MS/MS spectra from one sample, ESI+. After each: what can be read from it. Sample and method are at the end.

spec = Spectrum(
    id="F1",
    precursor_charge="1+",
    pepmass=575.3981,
    ms2=[(288.2036, 999, "C12H26N5O3+"), (175.1195, 417, "C6H15N4O2+"), (126.1611, 297), (105.9187, 327), (95.1205, 323), (86.0965, 601, "C5H12N+"), (84.0808, 449, "C5H10N+"), (70.0653, 907, "C4H8N+")]
)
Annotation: Tentative composition C24H51N10O6+. (p = 0.54). Elutes at 675 s. CE 50.

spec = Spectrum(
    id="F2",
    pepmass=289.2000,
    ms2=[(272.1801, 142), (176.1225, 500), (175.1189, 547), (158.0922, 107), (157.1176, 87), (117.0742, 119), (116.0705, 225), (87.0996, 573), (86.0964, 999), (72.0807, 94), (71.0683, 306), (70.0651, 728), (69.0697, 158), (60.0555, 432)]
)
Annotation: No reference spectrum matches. Formula: undetermined. Fragments with one fitting formula: 86.0964 C5H12N+, 72.0807 C4H10N+, 70.0651 C4H8N+, 69.0697 C5H9+. Possible markers: 86.0964 (leucine or isoleucine immonium), 70.0651 (proline immonium). The spectrum may be mixed. Elutes at 675 s. CE 50.

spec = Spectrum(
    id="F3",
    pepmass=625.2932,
    ms2=[(312.1664, 54, "C13H22N5O4+"), (269.1602, 24), (255.1451, 70, "C11H19N4O3+"), (226.1193, 56, "C10H16N3O3+"), (215.1142, 27), (212.1389, 24), (158.0926, 24), (155.0809, 58, "C7H11N2O2+"), (152.0820, 25), (141.1021, 32), (127.0865, 135, "C6H11N2O+"), (116.0705, 27), (115.0867, 34), (70.0651, 999, "C4H8N+")]
)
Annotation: Tentative composition C26H41N8O10+. This ion alone may not settle the call. (p = 0.72) The spectrum may be mixed. Elutes at 675 s. CE 50.

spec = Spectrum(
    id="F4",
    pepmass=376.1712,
    ms2=[(263.0870, 173, "C9H15N2O7+ (loss of C6H11NO)"), (217.0821, 91, "C8H13N2O5+ (loss of C7H13NO3)"), (201.1234, 89, "C9H17N2O3+ (loss of C6H9NO5)"), (148.0602, 154, "C5H10NO4+"), (130.0498, 175, "C5H8NO3+"), (129.1022, 118, "C6H13N2O+"), (102.0553, 91, "C4H8NO2+"), (87.0998, 89), (86.0963, 999, "C5H12N+"), (84.0807, 240, "C5H10N+"), (84.0442, 225, "C4H6NO+"), (72.0808, 76, "C4H10N+"), (70.0287, 194, "C3H4NO+"), (69.0696, 143, "C5H9+")]
)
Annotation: Ion C15H26N3O8+, likely [M+H]+ of C15H25N3O8; structure open. (p = 0.99). Elutes at 673 s. CE 50.
Candidates for C15H25N3O8 [M+H]+, with the chance of each: Leu-Asp-Glu, CC(C)CC(N)C(=O)NC(CC(=O)O)C(=O)NC(CCC(=O)O)C(=O)O, p=13%; Ile-Asp-Glu, CCC(C)C(N)C(=O)NC(CC(=O)O)C(=O)NC(CCC(=O)O)C(=O)O, p=8%; none of these, p=79%

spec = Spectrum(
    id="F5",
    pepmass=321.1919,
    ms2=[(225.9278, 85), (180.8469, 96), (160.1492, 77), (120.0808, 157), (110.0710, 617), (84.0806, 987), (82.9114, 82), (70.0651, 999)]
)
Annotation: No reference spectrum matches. Formula candidates: C16H25N4O3+, score 0.75. The first would be C16H24N4O3 as [M+H]+. Assuming C16H25N4O3+: peaks explained: 120.0808 C8H10N+, 110.0710 C5H8N3+, 84.0806 C5H10N+, 70.0651 C4H8N+. Elutes at 676 s. CE 50.

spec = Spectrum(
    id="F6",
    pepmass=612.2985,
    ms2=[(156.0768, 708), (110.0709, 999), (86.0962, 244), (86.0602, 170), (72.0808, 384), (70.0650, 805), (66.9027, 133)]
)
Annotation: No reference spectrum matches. Formula candidates: C26H42N7O10+, score 0.12. Fragments with one fitting formula: 156.0768 C6H10N3O2+, 110.0709 C5H8N3+, 86.0962 C5H12N+, 86.0602 C4H8NO+, 72.0808 C4H10N+, 70.0650 C4H8N+. Possible markers: 110.0709 (histidine immonium), 86.0962 (leucine or isoleucine immonium), 70.0650 (proline immonium). Elutes at 674 s. CE 50.

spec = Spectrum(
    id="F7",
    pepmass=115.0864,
    ms2=[(115.0863, 58, "C5H11N2O+ (precursor)"), (77.6527, 31), (70.0650, 999, "C4H8N+ (loss of CH3NO)"), (62.5394, 26), (59.3472, 24), (46.7055, 24)]
)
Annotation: Ion C5H11N2O+, likely [M+H]+ of C5H10N2O; structure open. This scan alone may not settle the call. (p = 0.78). Elutes at 680 s. CE 50.
Candidates for C5H10N2O [M+H]+, with the chance of each: prolinamide, NC(=O)C1CCCN1, p=29%; 3-aminopiperidin-2-one, NC1CCCNC1=O, p=3%; none of these, p=68%

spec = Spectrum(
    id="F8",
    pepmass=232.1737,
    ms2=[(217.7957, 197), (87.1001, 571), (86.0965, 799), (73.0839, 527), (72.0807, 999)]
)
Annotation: Tentatively ValylIsoleucine, CCC(C)C(NC(=O)C(N)C(C)C)C(=O)O or a related isomer (C11H22N2O3, [M+H]+). Class: Carboxylic acids and derivatives. The selected precursor is its M+1 isotope peak. (p = 0.51). Elutes at 678 s. CE 50.

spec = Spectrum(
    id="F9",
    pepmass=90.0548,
    ms2=[(90.0549, 34, "C3H8NO2+ (precursor)"), (72.0807, 22), (44.0494, 999, "C2H6N+ (loss of CH2O2)")]
)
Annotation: Ion C3H8NO2+, likely [M+H]+ of C3H7NO2; structure open. (p = 0.76). Elutes at 675 s. CE 50.
Candidates for C3H7NO2 [M+H]+, with the chance of each: Alanine, CC(N)C(=O)O, p=17%; beta-Alanine, NCCC(=O)O, p=4%; Sarcosine, CNCC(=O)O, p=4%; none of these, p=75%

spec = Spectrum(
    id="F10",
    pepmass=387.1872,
    ms2=[(387.1858, 156, "C16H27N4O7+ (precursor)"), (258.1452, 45, "C11H20N3O4+ (loss of C5H7NO3)"), (213.0883, 49), (195.0769, 97, "C9H11N2O3+ (loss of C7H16N2O4)"), (167.0810, 73, "C8H11N2O2+"), (147.1127, 157, "C6H15N2O2+"), (130.0863, 334, "C6H12NO2+"), (129.1021, 282, "C6H13N2O+"), (129.0658, 40, "C5H9N2O2+"), (102.0550, 147, "C4H8NO2+"), (84.0807, 999, "C5H10N+"), (84.0443, 712, "C4H6NO+"), (70.0652, 37), (56.0495, 73, "C3H6N+")]
)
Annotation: Ion C16H27N4O7+, likely [M+H-H2O]+ of C16H28N4O8; structure open. (p = 0.86). Elutes at 676 s. CE 50.
Candidates, with the chance of each: NCCCCC(NC(=O)C1CCC(=O)N1)C(=O)NC(CCC(=O)O)C(=O)O as [M+H]+ (in silico), p=7%; PyroGlu-Glu-Lys, NCCCCC(NC(=O)C(CCC(=O)O)NC(=O)C1CCC(=O)N1)C(=O)O as [M+H]+, p=4%; Glu-Lys-Glu, NCCCCC(NC(=O)C(N)CCC(=O)O)C(=O)NC(CCC(=O)O)C(=O)O as [M+H-H2O]+, p=3%; none of these, p=86%

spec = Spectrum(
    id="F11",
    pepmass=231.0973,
    ms2=[(231.0969, 60, "C9H15N2O5+ (precursor)"), (185.0912, 41, "C8H13N2O3+ (loss of CH2O2)"), (141.0657, 81, "C6H9N2O2+ (loss of C3H6O3)"), (139.0864, 32), (121.0764, 23), (116.0708, 29), (95.0606, 48, "C5H7N2+ (loss of C4H8O5)"), (86.0963, 888, "C5H12N+ (loss of C4H3NO5)"), (72.0807, 999, "C4H10N+ (loss of C5H5NO5)"), (71.0684, 26), (70.0650, 62, "C4H8N+ (loss of C5H7NO5)"), (69.0699, 69, "C5H9+ (loss of C4H6N2O5)"), (56.0494, 34), (55.0541, 167, "C4H7+ (loss of C5H8N2O5)")]
)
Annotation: Tentative composition C9H15N2O5+. (p = 0.85) The spectrum may be mixed. Elutes at 672 s. CE 50.

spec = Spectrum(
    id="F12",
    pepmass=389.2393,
    ms2=[(276.1664, 901), (271.1769, 119, "C12H23N4O3+ (loss of C5H10O3)"), (241.1300, 192, "C10H17N4O3+ (loss of C7H16O3)"), (232.1402, 135), (175.1191, 197, "C6H15N4O2+"), (129.1020, 309, "C6H13N2O+"), (115.0861, 173, "C5H11N2O+"), (112.0870, 153, "C5H10N3+"), (95.0605, 138, "C5H7N2+"), (86.0964, 298, "C5H12N+"), (84.0807, 923, "C5H10N+"), (74.0599, 602, "C3H8NO+"), (70.0650, 999, "C4H8N+"), (56.0494, 167, "C3H6N+")]
)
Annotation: Ion C17H33N4O6+, likely [M+H]+ of C17H32N4O6; structure open. Class: Polypeptides. This scan alone may not settle the call. (p = 0.93) The spectrum may be mixed. Elutes at 672 s. CE 50.
Candidates for C17H32N4O6 [M+H]+, with the chance of each: Lys-Ile-Glu, CCC(C)C(NC(=O)C(N)CCCCN)C(=O)NC(CCC(=O)O)C(=O)O, p=27%; Lys-Leu-Glu, CC(C)CC(NC(=O)C(N)CCCCN)C(=O)NC(CCC(=O)O)C(=O)O, p=10%; none of these, p=63%

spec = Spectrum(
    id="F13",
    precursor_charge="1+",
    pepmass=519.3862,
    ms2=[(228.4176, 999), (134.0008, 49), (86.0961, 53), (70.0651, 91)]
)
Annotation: The ion is C24H51N6O6+. This ion alone may not settle the call. Some main peaks are unassigned, so the spectrum may be mixed. Elutes at 673 s. CE 50.

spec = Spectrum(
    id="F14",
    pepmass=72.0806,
    ms2=[(72.0807, 904, "C4H10N+ (precursor)"), (57.0572, 163), (55.0542, 999, "C4H7+ (loss of NH3)")]
)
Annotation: The ion is C4H10N+. (p = 1.00). Elutes at 674 s. CE 50.

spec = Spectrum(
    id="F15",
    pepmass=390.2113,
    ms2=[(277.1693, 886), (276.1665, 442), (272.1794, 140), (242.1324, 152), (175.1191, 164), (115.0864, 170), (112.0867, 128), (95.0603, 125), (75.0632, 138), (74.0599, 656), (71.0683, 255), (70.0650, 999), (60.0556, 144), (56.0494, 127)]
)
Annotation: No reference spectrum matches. Formula: undetermined. Fragments with one fitting formula: 115.0864 C5H11N2O+, 112.0867 C5H10N3+, 95.0603 C5H7N2+, 74.0599 C3H8NO+, 70.0650 C4H8N+, 56.0494 C3H6N+. Possible markers: 70.0650 (proline immonium). The spectrum may be mixed. Elutes at 679 s. CE 50.

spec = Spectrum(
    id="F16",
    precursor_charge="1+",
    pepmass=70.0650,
    ms2=[(70.0650, 999, "C4H8N+ (precursor)"), (68.0493, 11), (43.0541, 12, "C3H7+ (loss of HCN)")]
)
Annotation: The ion is C4H8N+. Possibly formed in the source. (p = 0.99). Elutes at 678 s. CE 50.

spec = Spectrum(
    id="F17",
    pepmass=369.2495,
    ms2=[(369.2502, 492, "C18H33N4O4+ (precursor)"), (310.2004, 90, "C17H28NO4+ (loss of CH5N3)"), (241.1552, 130, "C12H21N2O3+ (loss of C6H12N2O)"), (163.0190, 80), (116.1060, 77, "C6H14NO+"), (84.0806, 999, "C5H10N+"), (70.0650, 222, "C4H8N+"), (70.0254, 78), (69.9735, 80), (58.0650, 832, "C3H8N+")]
)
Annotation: Tentative composition C18H33N4O4+. (p = 0.77). Elutes at 677 s. CE 50.

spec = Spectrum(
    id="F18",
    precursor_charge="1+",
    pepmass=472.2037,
    ms2=[(287.2258, 38), (172.9818, 32), (155.0820, 94, "C7H11N2O2+"), (146.1302, 34), (127.0864, 259, "C6H11N2O+"), (86.0603, 83, "C4H8NO+"), (84.0809, 75, "C5H10N+"), (72.0805, 43, "C4H10N+"), (70.0650, 999, "C4H8N+"), (55.0413, 33)]
)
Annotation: Ion C19H30N5O9+, likely [M+H]+ of C19H29N5O9; structure open. (p = 0.85). Elutes at 680 s. CE 50.

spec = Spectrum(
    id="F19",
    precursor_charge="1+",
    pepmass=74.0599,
    ms2=[(74.0600, 999, "C3H8NO+ (precursor)"), (71.0856, 64), (67.0838, 61), (58.8124, 65), (57.0333, 327, "C3H5O+ (loss of NH3)"), (56.0494, 770, "C3H6N+ (loss of H2O)"), (48.8093, 76), (48.5594, 73), (46.4088, 62), (46.0651, 65, "C2H8N+ (loss of CO)")]
)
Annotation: Ion C3H8NO+, likely [M+H]+ of C3H7NO; structure open. (p = 0.89). Elutes at 679 s. CE 50.
Candidates for C3H7NO [M+H]+, with the chance of each: Aminoacetone, CC(=O)CN, p=39%; Propanamide, CCC(N)=O, p=9%; 2-aminoprop-2-en-1-ol, C=C(N)CO, p=3%; none of these, p=49%

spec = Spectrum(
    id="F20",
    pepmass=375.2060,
    ms2=[(201.1236, 145, "C9H17N2O3+ (loss of C7H14N2OS)"), (175.1194, 69, "C6H15N4O2+"), (173.1284, 101, "C8H17N2O2+"), (147.1126, 143, "C6H15N2O2+"), (130.0863, 177, "C6H12NO2+"), (129.1022, 941, "C6H13N2O+"), (116.0705, 137, "C5H10NO2+"), (104.0531, 64, "C4H10NS+"), (86.0963, 432, "C5H12N+"), (84.0807, 999, "C5H10N+"), (70.0650, 179, "C4H8N+"), (69.0699, 70, "C5H9+"), (61.0107, 76, "C2H5S+"), (56.0494, 102, "C3H6N+")]
)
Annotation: Ion C16H31N4O4S+, likely [M+H]+ of C16H30N4O4S; structure open. Class: Carboxylic acids and derivatives. This scan alone may not settle the call. (p = 0.92) The spectrum may be mixed. Elutes at 677 s. CE 50.
Candidates for C16H30N4O4S [M+H]+, with the chance of each: Met-Lys-Pro, CSCCC(N)C(=O)NC(CCCCN)C(=O)N1CCCC1C(=O)O, p=39%; none of these, p=61%

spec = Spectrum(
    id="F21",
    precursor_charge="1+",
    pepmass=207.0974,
    ms2=[(189.1088, 151), (120.0658, 383, "C4H10NO3+ (loss of C3H5NO2)"), (84.0443, 161, "C4H6NO+ (loss of C3H9NO4)"), (75.0805, 156, "C4H11O+ (loss of C3H4N2O4)"), (74.0602, 295, "C3H8NO+ (loss of C4H7NO4)"), (71.0689, 143), (60.0443, 999, "C2H6NO+ (loss of C5H9NO4)"), (56.0496, 203, "C3H6N+ (loss of C4H9NO5)")]
)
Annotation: Tentatively Serinylthreonine, CC(O)C(NC(=O)C(N)CO)C(=O)O or a related isomer (C7H14N2O5, [M+H]+). Class: Carboxylic acids and derivatives. (p = 0.67). Elutes at 676 s. CE 50.
Candidates for C7H14N2O5 [M+H]+, with the chance of each: Serinylthreonine, CC(O)C(NC(=O)C(N)CO)C(=O)O, p=67%; none of these, p=33%

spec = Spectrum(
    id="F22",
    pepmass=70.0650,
    ms2=[(70.0650, 999, "C4H8N+ (precursor)"), (68.0494, 6), (43.0542, 12, "C3H7+ (loss of HCN)"), (41.0385, 5, "C3H5+ (loss of CH3N)")]
)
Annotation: The ion is C4H8N+. Possibly formed in the source. (p = 0.99). Elutes at 674 s. CE 50.

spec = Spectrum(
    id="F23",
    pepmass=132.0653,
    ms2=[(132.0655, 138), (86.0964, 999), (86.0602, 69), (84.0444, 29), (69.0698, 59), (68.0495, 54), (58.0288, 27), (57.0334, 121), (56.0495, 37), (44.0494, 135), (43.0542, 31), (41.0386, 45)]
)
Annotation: The ion is C5H10NO3+. Some main peaks are unassigned, so the spectrum may be mixed. The spectrum may be mixed. Elutes at 680 s. CE 50.

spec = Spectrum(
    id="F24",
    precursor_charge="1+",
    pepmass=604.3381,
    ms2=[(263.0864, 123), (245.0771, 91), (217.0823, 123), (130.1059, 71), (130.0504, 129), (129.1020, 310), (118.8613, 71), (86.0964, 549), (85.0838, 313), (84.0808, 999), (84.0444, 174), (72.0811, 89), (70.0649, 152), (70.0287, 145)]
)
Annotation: Ion C26H47N6O10+, likely [M+H]+ of C26H46N6O10; structure open. The selected precursor is its M+1 isotope peak. (p = 0.92). Elutes at 673 s. CE 50.

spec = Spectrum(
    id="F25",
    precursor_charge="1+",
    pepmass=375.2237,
    ms2=[(375.2286, 39), (260.1969, 69, "C12H26N3O3+ (loss of C4H5NO3)"), (201.1236, 228, "C9H17N2O3+ (loss of C7H14N2O3)"), (155.1181, 57, "C8H15N2O+"), (147.1127, 239, "C6H15N2O2+"), (130.0862, 254, "C6H12NO2+"), (129.1022, 585, "C6H13N2O+"), (116.0709, 48, "C5H10NO2+"), (86.0964, 689, "C5H12N+"), (84.0807, 999, "C5H10N+"), (74.0237, 51, "C2H4NO2+"), (70.0652, 112, "C4H8N+"), (69.0697, 86, "C5H9+"), (56.0494, 68, "C3H6N+")]
)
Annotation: Tentatively aspartylisoleucyllysine, CCC(C)C(NC(=O)C(N)CC(=O)O)C(=O)NC(CCCCN)C(=O)O or a related isomer (C16H30N4O6, [M+H]+). (p = 0.52). Elutes at 675 s. CE 50.
Candidates for C16H30N4O6 [M+H]+, with the chance of each: aspartylleucyllysine, CC(C)CC(NC(=O)C(N)CC(=O)O)C(=O)NC(CCCCN)C(=O)O, p=10%; aspartylisoleucyllysine, CCC(C)C(NC(=O)C(N)CC(=O)O)C(=O)NC(CCCCN)C(=O)O, p=9%; none of these, p=81%

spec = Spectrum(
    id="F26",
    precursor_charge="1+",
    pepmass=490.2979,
    ms2=[(490.2989, 562, "C20H40N7O7+ (precursor)"), (329.7969, 302), (187.1448, 862, "C9H19N2O2+"), (158.0921, 282, "C6H12N3O2+"), (116.0712, 288, "C5H10NO2+"), (86.0967, 999, "C5H12N+"), (84.0442, 309, "C4H6NO+"), (74.0600, 472, "C3H8NO+"), (73.0253, 281), (70.0651, 795, "C4H8N+")]
)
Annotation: Tentative composition C20H40N7O7+. This ion alone may not settle the call. (p = 0.69). Elutes at 673 s. CE 50.

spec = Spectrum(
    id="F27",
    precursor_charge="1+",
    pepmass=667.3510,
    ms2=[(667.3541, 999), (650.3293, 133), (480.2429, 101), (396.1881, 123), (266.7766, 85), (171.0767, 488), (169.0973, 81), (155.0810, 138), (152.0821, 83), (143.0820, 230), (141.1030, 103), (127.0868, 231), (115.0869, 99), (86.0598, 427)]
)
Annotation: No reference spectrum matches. Formula: undetermined. Fragments with one fitting formula: 171.0767 C7H11N2O3+, 169.0973 C8H13N2O2+, 155.0810 C7H11N2O2+, 152.0821 C7H10N3O+, 127.0868 C6H11N2O+, 115.0869 C5H11N2O+, 86.0598 C4H8NO+. Elutes at 678 s. CE 50.

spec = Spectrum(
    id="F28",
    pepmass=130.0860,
    ms2=[(130.0865, 62, "C6H12NO2+ (precursor)"), (84.0807, 290, "C5H10N+ (loss of CH2O2)"), (84.0443, 999, "C4H6NO+ (loss of C2H6O)"), (56.0494, 75, "C3H6N+ (loss of C3H6O2)"), (41.0385, 30)]
)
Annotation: Ion C6H12NO2+, likely [M+H]+ of C6H11NO2; structure open. (p = 0.80) The spectrum may be mixed. Elutes at 673 s. CE 50.

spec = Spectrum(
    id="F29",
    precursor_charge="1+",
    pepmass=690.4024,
    ms2=[(512.7501, 112), (330.1669, 376, "C15H20N7O2+"), (248.1612, 261), (231.0979, 999), (203.1024, 834, "C8H15N2O4+"), (147.1131, 205, "C6H15N2O2+"), (140.0708, 423, "C7H10NO2+"), (130.0864, 199, "C6H12NO2+"), (129.1023, 245, "C6H13N2O+"), (101.0709, 130, "C4H9N2O+"), (86.0965, 327, "C5H12N+"), (84.0807, 443, "C5H10N+"), (84.0443, 202, "C4H6NO+"), (74.0601, 264, "C3H8NO+")]
)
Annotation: Ion C30H56N7O11+, likely [M+H]+ of C30H55N7O11; structure open. Class: Carboxylic acids and derivatives. (p = 0.88). Elutes at 675 s. CE 50.

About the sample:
Organism: Escherichia coli
Mass spectrometer: Thermo Orbitrap Exploris 240
Run details: time: 4 h; dose: 4x MIC; strain: clinical isolate; material: culture supernatant
Data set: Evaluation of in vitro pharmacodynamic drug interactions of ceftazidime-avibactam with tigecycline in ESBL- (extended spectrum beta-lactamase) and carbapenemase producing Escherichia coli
